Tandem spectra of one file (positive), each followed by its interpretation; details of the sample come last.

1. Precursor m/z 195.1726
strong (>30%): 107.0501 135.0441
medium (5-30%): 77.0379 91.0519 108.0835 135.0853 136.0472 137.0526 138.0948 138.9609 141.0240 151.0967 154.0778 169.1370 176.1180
Not annotated. Elutes at 6.2 min.

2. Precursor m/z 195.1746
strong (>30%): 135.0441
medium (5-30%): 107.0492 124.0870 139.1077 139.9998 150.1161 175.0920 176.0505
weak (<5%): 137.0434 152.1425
Ion formula C13H23O+; adduct and structure open. This scan alone may not settle the call. Much of the strong signal is not assigned to this ion. Elutes at 6.2 min.

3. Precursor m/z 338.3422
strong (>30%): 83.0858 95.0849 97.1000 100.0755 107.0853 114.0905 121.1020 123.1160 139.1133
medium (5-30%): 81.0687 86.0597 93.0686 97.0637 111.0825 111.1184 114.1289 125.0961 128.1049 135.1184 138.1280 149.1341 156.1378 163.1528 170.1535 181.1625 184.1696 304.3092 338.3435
Ion C22H44NO+, likely [M+H]+ of C22H43NO; structure open. Elutes at 6.4 min.
Assigned peaks: 83.0858: C6H11+; 86.0597: C4H8NO+; 95.0849: C7H11+; 100.0755: C5H10NO+; 107.0853: C8H11+; 114.0905: C6H12NO+; 121.1020: C9H13+; 123.1160: C9H15+; 125.0961: C8H13O+; 138.1280: C9H16N+; 156.1378: C9H18NO+; 170.1535: C10H20NO+; 184.1696: C11H22NO+; 338.3435: C22H44NO+ (precursor)

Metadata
Species: Gardnerella vaginalis
MS platform: maXis
Time: 72 h anaerobic incubation
Strain: Gardnerella vaginalis JCP8522
Extract: methanol
Material: bacterial culture
Method: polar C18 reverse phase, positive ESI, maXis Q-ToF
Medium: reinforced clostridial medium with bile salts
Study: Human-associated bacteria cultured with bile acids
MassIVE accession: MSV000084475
